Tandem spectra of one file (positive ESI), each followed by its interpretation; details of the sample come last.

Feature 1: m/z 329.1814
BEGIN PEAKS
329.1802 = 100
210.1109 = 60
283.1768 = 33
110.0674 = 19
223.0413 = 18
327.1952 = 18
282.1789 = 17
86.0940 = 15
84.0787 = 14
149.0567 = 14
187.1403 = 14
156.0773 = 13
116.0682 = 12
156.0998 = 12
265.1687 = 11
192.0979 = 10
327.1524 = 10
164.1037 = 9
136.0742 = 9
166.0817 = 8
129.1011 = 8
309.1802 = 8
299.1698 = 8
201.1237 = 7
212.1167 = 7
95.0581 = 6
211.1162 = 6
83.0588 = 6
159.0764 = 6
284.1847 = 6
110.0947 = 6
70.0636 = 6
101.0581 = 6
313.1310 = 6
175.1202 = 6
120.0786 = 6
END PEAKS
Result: Mass differences fit CH2O to 299.1698. Small ions: 116.0682 C5H10NO2+, 86.0940 C5H12N+, 84.0787 C5H10N+, 70.0636 C4H8N+. Possible markers: 86.0940 (leucine or isoleucine immonium), 84.0787 (lysine or pipecolate immonium). Retention time: 82 s.

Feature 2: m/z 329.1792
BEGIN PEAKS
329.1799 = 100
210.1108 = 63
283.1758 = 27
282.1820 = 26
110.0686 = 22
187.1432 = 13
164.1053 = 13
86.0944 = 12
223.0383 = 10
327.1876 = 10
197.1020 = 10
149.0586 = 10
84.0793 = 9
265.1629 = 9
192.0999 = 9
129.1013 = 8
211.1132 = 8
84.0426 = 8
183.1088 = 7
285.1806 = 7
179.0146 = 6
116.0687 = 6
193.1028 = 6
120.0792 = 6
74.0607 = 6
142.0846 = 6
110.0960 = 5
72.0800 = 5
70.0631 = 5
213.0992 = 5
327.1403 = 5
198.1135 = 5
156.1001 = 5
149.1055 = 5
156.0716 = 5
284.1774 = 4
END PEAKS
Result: Mass differences fit CH2O2 + H2O to 265.1629. Small ions: 116.0687 C5H10NO2+, 110.0960 C7H12N+, 86.0944 C5H12N+, 84.0793 C5H10N+, 74.0607 C3H8NO+, 72.0800 C4H10N+, 70.0631 C4H8N+. Possible markers: 86.0944 (leucine or isoleucine immonium), 84.0793 (lysine or pipecolate immonium). Retention time: 83 s.

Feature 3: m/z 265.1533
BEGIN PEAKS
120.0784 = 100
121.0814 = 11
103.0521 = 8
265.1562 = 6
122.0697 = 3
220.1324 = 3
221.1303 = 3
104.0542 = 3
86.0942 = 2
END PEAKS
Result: [M+H]+ of C14H20N2O3; probably Phenylalanylvaline, CC(C)C(NC(=O)C(N)Cc1ccccc1)C(=O)O or a near isomer. Likely class: Carboxylic acids and derivatives. Retention time: 87 s.
Ranked candidates for C14H20N2O3 [M+H]+: Phenylalanylvaline, CC(C)C(NC(=O)C(N)Cc1ccccc1)C(=O)O 75% | none of these 25%
Annotated peaks: 103.0521 C8H7+

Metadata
Species: Homo sapiens
MS platform: maXis
Study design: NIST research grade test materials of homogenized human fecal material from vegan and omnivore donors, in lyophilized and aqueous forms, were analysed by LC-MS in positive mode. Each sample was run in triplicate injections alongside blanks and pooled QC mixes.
Material: homogenized human fecal material
Method: positive polarity, maXis Q-TOF
Data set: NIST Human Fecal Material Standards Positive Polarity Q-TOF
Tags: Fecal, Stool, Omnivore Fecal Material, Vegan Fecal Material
